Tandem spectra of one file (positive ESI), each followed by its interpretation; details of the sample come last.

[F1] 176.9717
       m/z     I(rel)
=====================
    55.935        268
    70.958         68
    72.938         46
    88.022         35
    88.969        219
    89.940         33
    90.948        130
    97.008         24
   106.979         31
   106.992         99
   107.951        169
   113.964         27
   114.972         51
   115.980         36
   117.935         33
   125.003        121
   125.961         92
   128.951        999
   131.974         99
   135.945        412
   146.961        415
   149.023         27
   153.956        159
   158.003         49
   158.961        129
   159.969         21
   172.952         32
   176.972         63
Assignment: Likely inorganic or metal-containing ion. It comes off at 0.1 min.

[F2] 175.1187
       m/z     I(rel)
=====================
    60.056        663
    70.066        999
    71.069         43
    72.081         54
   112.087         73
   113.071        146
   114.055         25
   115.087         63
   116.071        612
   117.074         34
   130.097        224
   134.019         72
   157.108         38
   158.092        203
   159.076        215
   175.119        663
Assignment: Mass differences fit NH3 to 158.092, CH3NO to 130.097. Fragment formulas: 158.092 C6H12N3O2+, 130.097 C5H12N3O+, 116.071 C5H10NO2+, 113.071 C5H9N2O+, 112.087 C5H10N3+, 70.066 C4H8N+. [M+H]+ of C6H14N4O2; best candidate, uncertain: Arginine, NC(N)=NCCCC(N)C(=O)O. Likely class: Carboxylic acids and derivatives. It comes off at 0.2 min.
Ranked candidates for C6H14N4O2 [M+H]+: Arginine, NC(N)=NCCCC(N)C(=O)O (0.68); none of these (0.32)

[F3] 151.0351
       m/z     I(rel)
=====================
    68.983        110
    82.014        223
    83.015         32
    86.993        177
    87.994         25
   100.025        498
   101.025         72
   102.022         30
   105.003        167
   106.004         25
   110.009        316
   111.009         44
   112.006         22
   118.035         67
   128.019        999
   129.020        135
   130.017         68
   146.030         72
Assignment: Reads as magnesium adduct ion (MgC5H7N2O2+). It comes off at 0.2 min.

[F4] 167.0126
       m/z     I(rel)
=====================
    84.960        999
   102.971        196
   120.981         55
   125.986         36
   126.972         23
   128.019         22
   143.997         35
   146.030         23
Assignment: Likely inorganic or metal-containing ion. It comes off at 0.1 min.

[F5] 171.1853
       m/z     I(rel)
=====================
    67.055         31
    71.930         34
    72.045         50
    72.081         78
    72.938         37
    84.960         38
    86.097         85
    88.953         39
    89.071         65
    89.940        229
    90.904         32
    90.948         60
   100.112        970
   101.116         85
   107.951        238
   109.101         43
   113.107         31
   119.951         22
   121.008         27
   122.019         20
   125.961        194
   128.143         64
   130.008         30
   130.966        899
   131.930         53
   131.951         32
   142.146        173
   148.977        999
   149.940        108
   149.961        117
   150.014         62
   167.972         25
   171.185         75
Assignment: Composition C10H23N2+; not identified further. This scan alone may not settle the call. Some main peaks are unassigned, so the spectrum may be mixed. It comes off at 0.2 min.

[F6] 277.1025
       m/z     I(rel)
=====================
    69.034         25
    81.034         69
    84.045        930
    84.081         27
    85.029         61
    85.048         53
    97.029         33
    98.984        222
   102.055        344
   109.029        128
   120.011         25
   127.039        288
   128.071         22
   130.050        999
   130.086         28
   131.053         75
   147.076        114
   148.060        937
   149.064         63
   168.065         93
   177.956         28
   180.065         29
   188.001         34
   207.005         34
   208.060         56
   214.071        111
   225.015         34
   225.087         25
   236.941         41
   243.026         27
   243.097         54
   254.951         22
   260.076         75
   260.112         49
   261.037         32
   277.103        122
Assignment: Mass differences fit C5H7NO3 to 148.060. [M+H]+ of C10H16N2O7; best candidate, uncertain: .gamma.-Glutamyl-L-glutamic Acid, NC(CCC(=O)NC(CCC(=O)O)C(=O)O)C(=O)O. Likely class: Carboxylic acids and derivatives. It comes off at 0.3 min.
Ranked candidates for C10H16N2O7 [M+H]+: .gamma.-Glutamyl-L-glutamic Acid, NC(CCC(=O)NC(CCC(=O)O)C(=O)O)C(=O)O (0.55); Glu-glu, NC(CCC(=O)O)C(=O)NC(CCC(=O)O)C(=O)O (0.06); none of these (0.39)

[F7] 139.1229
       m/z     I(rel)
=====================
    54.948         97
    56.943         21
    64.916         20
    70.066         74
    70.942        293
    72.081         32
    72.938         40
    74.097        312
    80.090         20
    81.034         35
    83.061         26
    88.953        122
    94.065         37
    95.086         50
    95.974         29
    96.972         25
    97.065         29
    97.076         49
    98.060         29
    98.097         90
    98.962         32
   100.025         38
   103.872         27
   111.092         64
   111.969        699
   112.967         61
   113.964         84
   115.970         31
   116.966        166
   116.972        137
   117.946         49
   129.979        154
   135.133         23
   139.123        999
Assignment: Tentative composition C8H15N2+. Another ion of the same compound would help confirm this. Some main peaks are unassigned, so the spectrum may be mixed. It comes off at 0.2 min.

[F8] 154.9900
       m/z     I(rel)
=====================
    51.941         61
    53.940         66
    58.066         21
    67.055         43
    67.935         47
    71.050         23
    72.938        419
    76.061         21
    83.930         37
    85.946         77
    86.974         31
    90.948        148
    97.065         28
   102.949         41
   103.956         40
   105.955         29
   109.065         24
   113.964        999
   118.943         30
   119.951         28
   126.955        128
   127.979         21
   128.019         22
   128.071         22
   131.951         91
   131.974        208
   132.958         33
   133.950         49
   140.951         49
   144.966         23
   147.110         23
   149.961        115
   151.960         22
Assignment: Likely inorganic or metal-containing ion. It comes off at 0.2 min.

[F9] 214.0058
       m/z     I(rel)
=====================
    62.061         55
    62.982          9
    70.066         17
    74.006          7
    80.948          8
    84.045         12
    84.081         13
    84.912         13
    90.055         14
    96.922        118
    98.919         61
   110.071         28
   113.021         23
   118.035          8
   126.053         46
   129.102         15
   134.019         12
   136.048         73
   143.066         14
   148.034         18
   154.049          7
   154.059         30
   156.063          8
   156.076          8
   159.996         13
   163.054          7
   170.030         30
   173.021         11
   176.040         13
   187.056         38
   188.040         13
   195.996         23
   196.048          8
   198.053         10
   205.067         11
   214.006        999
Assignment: Mass differences fit H2O to 195.996. Formula: undetermined. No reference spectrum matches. It comes off at 0.2 min.

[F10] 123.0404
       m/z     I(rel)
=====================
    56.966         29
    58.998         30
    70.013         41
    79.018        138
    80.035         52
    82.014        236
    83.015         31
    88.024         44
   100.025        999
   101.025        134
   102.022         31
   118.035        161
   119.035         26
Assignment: Reads as magnesium adduct ion (MgC4H7N2O+). It comes off at 0.2 min.

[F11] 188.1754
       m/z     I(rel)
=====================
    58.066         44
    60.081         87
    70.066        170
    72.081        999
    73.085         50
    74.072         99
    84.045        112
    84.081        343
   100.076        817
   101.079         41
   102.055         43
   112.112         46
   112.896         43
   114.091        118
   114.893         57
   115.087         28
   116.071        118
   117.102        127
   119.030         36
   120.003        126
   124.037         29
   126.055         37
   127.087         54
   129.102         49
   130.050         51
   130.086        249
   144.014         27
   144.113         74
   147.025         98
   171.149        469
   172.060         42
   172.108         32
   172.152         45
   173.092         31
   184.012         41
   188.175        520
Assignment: Mass differences fit NH3 to 171.149. Likely N1-Acetylspermidine, CC(=O)NCCCNCCCCN (C9H21N3O, [M+H]+). Likely class: Carboximidic acids and derivatives. It comes off at 0.2 min.
Ranked candidates for C9H21N3O [M+H]+: N1-Acetylspermidine, CC(=O)NCCCNCCCCN (0.78); N8-Acetylspermidine, CC(=O)NCCCCNCCCN (0.03); none of these (0.19)

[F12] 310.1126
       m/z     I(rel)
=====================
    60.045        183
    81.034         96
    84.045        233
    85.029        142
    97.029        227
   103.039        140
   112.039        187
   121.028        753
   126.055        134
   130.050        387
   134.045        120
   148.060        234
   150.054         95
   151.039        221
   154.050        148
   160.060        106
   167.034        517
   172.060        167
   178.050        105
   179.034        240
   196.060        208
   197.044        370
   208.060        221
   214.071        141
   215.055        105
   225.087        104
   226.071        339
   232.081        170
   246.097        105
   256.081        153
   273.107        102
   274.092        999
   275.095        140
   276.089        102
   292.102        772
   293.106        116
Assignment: Mass differences fit H2O to 292.102, 2 H2O to 274.092, C6H10O5 to 148.060, C6H12O6 to 130.050. [M+H]+ of C11H19NO9; best candidate, uncertain: N-acetylneuraminate, CC(=O)NC1C(O)CC(O)(C(=O)O)OC1C(O)C(O)CO. Likely class: Organooxygen compounds. It comes off at 0.3 min.
Ranked candidates for C11H19NO9 [M+H]+: N-acetylneuraminate, CC(=O)NC1C(O)CC(O)(C(=O)O)OC1C(O)C(O)CO (0.63); Aceneuramic acid, CC(=O)NC(C(O)CC(=O)C(=O)O)C(O)C(O)C(O)CO (0.08); CC(=O)NC(C(O)C(O)CO)C1OC(O)(C(=O)O)CC1O (0.04); CC(=O)NC1C(O)CC2(OC1C(O)C(O)CO)OC2(O)O (0.03); none of these (0.22)

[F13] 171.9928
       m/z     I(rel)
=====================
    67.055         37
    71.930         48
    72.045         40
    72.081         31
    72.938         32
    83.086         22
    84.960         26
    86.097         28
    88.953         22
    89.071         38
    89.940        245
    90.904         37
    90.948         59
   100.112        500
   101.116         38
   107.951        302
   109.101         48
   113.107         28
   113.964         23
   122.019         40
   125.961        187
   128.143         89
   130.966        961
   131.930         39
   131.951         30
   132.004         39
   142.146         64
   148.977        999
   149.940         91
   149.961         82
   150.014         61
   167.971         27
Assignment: Likely inorganic or metal-containing ion. It comes off at 0.1 min.

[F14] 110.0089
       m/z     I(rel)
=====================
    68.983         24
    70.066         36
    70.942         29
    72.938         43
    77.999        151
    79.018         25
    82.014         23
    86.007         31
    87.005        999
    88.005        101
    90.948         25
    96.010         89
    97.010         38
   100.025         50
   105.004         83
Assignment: Reads as magnesium adduct ion (MgC3H4NO2+). It comes off at 0.1 min.

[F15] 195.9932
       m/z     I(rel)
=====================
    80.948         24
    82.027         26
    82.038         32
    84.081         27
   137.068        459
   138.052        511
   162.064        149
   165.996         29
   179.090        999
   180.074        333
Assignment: Likely inorganic or metal-containing ion. This scan alone may not settle the call. It comes off at 0.2 min.

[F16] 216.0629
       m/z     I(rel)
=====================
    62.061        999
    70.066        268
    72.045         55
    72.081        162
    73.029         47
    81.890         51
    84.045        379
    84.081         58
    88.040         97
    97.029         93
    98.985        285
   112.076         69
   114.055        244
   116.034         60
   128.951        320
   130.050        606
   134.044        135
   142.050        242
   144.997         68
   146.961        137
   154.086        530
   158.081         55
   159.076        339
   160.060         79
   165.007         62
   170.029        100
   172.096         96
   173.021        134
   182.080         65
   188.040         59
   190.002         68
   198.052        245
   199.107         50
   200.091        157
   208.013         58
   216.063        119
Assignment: Mass differences fit H2O to 198.052. Likely glycerol-3-phosphoethanolamine, NCCOP(=O)(O)OCC(O)CO (C5H14NO6P, [M+H]+). It comes off at 0.3 min.
Ranked candidates for C5H14NO6P [M+H]+: glycerol-3-phosphoethanolamine, NCCOP(=O)(O)OCC(O)CO (0.87); none of these (0.13)

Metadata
Source: Homo sapiens
MS platform: Q Exactive
Study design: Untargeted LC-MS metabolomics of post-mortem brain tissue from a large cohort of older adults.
This injection: material: brain tissue
Title: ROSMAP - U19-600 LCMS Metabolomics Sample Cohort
Tags: brain
